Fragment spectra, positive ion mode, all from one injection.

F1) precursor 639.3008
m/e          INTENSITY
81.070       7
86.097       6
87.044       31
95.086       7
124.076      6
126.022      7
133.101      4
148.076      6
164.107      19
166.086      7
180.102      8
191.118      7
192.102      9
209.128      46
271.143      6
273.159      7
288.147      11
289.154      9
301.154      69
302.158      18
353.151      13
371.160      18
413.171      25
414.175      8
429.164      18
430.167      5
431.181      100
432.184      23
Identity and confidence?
Small ions: 95.086 C7H11+, 87.044 C4H7O2+, 86.097 C5H12N+, 81.070 C6H9+. Formula: undetermined. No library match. It comes off at 237 s.

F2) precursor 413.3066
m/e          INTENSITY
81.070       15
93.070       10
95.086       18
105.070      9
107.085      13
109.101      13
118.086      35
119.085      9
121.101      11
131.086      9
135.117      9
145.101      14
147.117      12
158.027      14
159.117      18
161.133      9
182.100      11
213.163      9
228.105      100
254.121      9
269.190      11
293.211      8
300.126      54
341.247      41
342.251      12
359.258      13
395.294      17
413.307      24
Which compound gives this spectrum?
The ion is C27H41O3+. This scan alone may not settle the call. It comes off at 237 s.

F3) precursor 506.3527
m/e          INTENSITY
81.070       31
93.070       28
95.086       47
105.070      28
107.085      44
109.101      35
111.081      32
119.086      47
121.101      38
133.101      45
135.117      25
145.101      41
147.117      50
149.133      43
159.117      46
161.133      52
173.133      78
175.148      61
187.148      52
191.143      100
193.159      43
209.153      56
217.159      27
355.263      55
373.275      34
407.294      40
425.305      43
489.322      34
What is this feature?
Ion formula probably C30H49O6+. The selected precursor is its M+1 isotope peak. It comes off at 238 s.

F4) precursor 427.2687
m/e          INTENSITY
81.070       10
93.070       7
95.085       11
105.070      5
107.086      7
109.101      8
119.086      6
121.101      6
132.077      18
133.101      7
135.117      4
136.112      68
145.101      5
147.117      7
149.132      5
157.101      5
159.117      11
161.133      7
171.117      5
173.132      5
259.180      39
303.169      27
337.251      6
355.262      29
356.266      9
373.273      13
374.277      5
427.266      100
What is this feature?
Small ions: 173.132 C13H17+, 171.117 C13H15+, 161.133 C12H17+, 159.117 C12H15+, 157.101 C12H13+, 149.132 C11H17+, 147.117 C11H15+, 145.101 C11H13+, 136.112 C9H14N+, 135.117 C10H15+, 119.086 C9H11+, 109.101 C8H13+, 107.086 C8H11+, 105.070 C8H9+, 95.085 C7H11+, 93.070 C7H9+, 81.070 C6H9+. Formula: undetermined. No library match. It comes off at 238 s.

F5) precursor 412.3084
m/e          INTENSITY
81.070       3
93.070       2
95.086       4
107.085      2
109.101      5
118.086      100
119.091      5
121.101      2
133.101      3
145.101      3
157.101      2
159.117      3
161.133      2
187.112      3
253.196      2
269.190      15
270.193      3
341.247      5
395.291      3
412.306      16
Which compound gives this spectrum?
Ion formula probably C23H42NO5+. This scan alone may not settle the call. It comes off at 239 s.
Peak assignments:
412.306 C23H42NO5+ (precursor)
341.247 C23H33O2+ loss of H9NO3
109.101 C8H13+

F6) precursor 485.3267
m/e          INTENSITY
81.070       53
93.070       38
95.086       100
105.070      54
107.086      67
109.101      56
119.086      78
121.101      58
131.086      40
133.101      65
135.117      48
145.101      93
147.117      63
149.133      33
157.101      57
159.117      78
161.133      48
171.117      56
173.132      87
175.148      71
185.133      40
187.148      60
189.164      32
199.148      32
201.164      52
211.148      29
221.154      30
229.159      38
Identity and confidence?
C30H45O5+; most likely C30H44O5 as [M+H]+. No structure assigned. It comes off at 240 s.
Peak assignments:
229.159 C16H21O+
221.154 C14H21O2+
211.148 C16H19+
201.164 C15H21+
199.148 C15H19+
189.164 C14H21+
187.148 C14H19+
185.133 C14H17+
175.148 C13H19+
173.132 C13H17+
171.117 C13H15+
161.133 C12H17+
159.117 C12H15+
157.101 C12H13+
149.133 C11H17+
147.117 C11H15+
145.101 C11H13+
135.117 C10H15+
131.086 C10H11+
119.086 C9H11+
109.101 C8H13+
107.086 C8H11+
105.070 C8H9+
95.086 C7H11+
93.070 C7H9+
81.070 C6H9+

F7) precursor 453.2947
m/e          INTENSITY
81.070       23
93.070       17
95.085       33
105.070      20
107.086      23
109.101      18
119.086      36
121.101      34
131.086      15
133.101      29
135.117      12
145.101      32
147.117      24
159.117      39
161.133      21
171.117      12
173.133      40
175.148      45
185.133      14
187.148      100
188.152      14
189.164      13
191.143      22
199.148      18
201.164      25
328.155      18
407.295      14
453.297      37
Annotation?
Small ions: 173.133 C13H17+, 171.117 C13H15+, 161.133 C12H17+, 159.117 C12H15+, 147.117 C11H15+, 145.101 C11H13+, 135.117 C10H15+, 131.086 C10H11+, 119.086 C9H11+, 109.101 C8H13+, 107.086 C8H11+, 105.070 C8H9+, 95.085 C7H11+, 93.070 C7H9+, 81.070 C6H9+. Formula candidates: C24H41N2O6+ (96% of fragment height). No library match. It comes off at 240 s.

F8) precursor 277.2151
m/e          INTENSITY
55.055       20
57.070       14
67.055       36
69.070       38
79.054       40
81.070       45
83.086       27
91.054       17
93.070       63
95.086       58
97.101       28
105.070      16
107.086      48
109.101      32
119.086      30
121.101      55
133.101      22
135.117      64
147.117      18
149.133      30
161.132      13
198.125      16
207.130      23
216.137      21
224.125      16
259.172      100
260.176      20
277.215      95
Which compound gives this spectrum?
The ion is C18H29O2+. It comes off at 242 s.
Peak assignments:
277.215 C18H29O2+ (precursor)
161.132 C12H17+ loss of C6H12O2
149.133 C11H17+ loss of C7H12O2
147.117 C11H15+ loss of C7H14O2
135.117 C10H15+ loss of C8H14O2
119.086 C9H11+ loss of C9H18O2
109.101 C8H13+ loss of C10H16O2
107.086 C8H11+ loss of C10H18O2
105.070 C8H9+ loss of C10H20O2
97.101 C7H13+ loss of C11H16O2
95.086 C7H11+ loss of C11H18O2
93.070 C7H9+ loss of C11H20O2
91.054 C7H7+ loss of C11H22O2
83.086 C6H11+ loss of C12H18O2
81.070 C6H9+ loss of C12H20O2
79.054 C6H7+ loss of C12H22O2
69.070 C5H9+
67.055 C5H7+
57.070 C4H9+
55.055 C4H7+

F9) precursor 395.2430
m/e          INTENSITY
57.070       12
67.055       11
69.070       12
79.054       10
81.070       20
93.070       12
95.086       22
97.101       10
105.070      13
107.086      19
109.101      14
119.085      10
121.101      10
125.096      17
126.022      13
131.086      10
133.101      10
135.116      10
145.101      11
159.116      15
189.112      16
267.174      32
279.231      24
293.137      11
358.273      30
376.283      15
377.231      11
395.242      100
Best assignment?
Ion formula probably C20H36NaO6+. It comes off at 243 s.
Peak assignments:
395.242 C20H36NaO6+ (precursor)
377.231 C20H34NaO5+ loss of H2O
293.137 C14H22NaO5+ loss of C6H14O
279.231 C18H31O2+ loss of C2H5NaO4
267.174 C19H23O+ loss of CH13NaO5
189.112 C9H17O4+
159.116 C12H15+
145.101 C11H13+
135.116 C10H15+
131.086 C10H11+
125.096 C8H13O+
119.085 C9H11+
109.101 C8H13+
107.086 C8H11+
105.070 C8H9+
97.101 C7H13+
95.086 C7H11+
93.070 C7H9+
81.070 C6H9+
79.054 C6H7+
69.070 C5H9+
67.055 C5H7+
57.070 C4H9+

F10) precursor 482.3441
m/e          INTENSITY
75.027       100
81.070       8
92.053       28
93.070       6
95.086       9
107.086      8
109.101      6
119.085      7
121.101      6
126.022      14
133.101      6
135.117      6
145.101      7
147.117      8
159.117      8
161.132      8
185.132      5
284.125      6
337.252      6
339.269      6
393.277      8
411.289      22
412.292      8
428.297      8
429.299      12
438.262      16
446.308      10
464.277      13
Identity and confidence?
Ion formula probably C27H48NO6+. This scan alone may not settle the call. Some main peaks are unassigned, so the spectrum may be mixed. It comes off at 243 s.

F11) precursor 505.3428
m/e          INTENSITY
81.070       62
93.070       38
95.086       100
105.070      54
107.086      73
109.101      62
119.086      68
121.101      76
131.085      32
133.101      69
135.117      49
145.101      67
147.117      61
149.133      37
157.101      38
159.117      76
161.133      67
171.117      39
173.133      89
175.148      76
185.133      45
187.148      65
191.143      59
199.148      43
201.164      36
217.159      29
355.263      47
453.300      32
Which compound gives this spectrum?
Small ions: 173.133 C13H17+, 171.117 C13H15+, 161.133 C12H17+, 159.117 C12H15+, 157.101 C12H13+, 149.133 C11H17+, 147.117 C11H15+, 145.101 C11H13+, 135.117 C10H15+, 131.085 C10H11+, 119.086 C9H11+, 109.101 C8H13+, 107.086 C8H11+, 105.070 C8H9+, 95.086 C7H11+, 93.070 C7H9+, 81.070 C6H9+. Formula candidates: C30H50O4P+ (100% of fragment height); C32H45N2O3+ (100% of fragment height). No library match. It comes off at 243 s.

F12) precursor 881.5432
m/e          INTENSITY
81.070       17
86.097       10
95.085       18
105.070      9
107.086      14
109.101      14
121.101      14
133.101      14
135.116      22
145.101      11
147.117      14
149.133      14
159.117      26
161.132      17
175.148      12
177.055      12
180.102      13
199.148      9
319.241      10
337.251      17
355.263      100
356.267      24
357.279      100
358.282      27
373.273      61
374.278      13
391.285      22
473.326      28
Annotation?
Small ions: 161.132 C12H17+, 159.117 C12H15+, 149.133 C11H17+, 147.117 C11H15+, 145.101 C11H13+, 135.116 C10H15+, 109.101 C8H13+, 107.086 C8H11+, 105.070 C8H9+, 95.085 C7H11+, 86.097 C5H12N+, 81.070 C6H9+. Formula: undetermined. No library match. It comes off at 244 s.

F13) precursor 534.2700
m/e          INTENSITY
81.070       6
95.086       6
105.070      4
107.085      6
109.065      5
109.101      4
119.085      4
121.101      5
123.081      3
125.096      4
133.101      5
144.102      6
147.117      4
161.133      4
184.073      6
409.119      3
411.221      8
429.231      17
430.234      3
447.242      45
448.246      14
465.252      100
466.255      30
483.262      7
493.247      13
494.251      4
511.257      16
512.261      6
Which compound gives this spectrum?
Small ions: 107.085 C8H11+, 95.086 C7H11+, 81.070 C6H9+. Formula: undetermined. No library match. It comes off at 244 s.

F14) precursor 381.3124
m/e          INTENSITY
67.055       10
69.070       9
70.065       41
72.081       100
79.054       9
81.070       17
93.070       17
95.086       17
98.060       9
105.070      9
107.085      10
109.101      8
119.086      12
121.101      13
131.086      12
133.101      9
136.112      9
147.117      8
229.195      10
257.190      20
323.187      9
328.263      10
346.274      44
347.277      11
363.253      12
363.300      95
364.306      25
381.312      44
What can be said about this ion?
C22H41N2O3+; most likely C22H40N2O3 as [M+H]+. No structure assigned. It comes off at 246 s.
Ranked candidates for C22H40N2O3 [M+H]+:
0.10 CCCCCC(O)C=CC1CCC(=O)C1CCCCC(=O)NCCCCN (in silico)
0.90 other
Peak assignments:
381.312 C22H41N2O3+ (precursor)
363.300 C22H39N2O2+ loss of H2O
346.274 C22H36NO2+ loss of H2O + NH3
328.263 C22H34NO+ loss of 2 H2O + NH3
147.117 C11H15+
136.112 C9H14N+
131.086 C10H11+
119.086 C9H11+
109.101 C8H13+
107.085 C8H11+
105.070 C8H9+
98.060 C5H8NO+
95.086 C7H11+
93.070 C7H9+
81.070 C6H9+
79.054 C6H7+
72.081 C4H10N+
70.065 C4H8N+
69.070 C5H9+
67.055 C5H7+

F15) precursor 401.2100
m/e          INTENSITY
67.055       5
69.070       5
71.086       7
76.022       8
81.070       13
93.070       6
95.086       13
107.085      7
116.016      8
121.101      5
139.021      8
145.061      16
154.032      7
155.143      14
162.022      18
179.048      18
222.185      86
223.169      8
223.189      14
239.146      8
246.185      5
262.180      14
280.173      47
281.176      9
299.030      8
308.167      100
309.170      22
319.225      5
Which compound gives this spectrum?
C19H33N2O5S+; most likely C19H32N2O5S as [M+H]+. No structure assigned. It comes off at 247 s.
Peak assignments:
319.225 C15H31N2O5+ loss of C4H2S
308.167 C17H26NO2S+ loss of C2H7NO3
280.173 C16H26NOS+ loss of C3H7NO4
262.180 C16H24NO2+ loss of C3H9NO3S
246.185 C16H24NO+ loss of C3H9NO4S
239.146 C14H23OS+ loss of C5H10N2O4
223.169 C14H23O2+ loss of C5H10N2O3S
222.185 C14H24NO+ loss of C5H9NO4S
162.022 C5H8NO3S+
155.143 C10H19O+
154.032 C7H8NOS+
145.061 C5H9N2O3+
139.021 C7H7OS+
116.016 C4H6NOS+
107.085 C8H11+
95.086 C7H11+
93.070 C7H9+
81.070 C6H9+
76.022 C2H6NS+
71.086 C5H11+
69.070 C5H9+
67.055 C5H7+

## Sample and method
Organism: Mus musculus
Instrument: Q Exactive
Preparation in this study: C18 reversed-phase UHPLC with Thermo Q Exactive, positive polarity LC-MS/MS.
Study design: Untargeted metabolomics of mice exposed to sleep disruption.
Treatment: sleep disruption (group not specified)
Method: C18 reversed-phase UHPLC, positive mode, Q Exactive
Strain: C57BL/6N
Title: ONR MouseStudy
Accession: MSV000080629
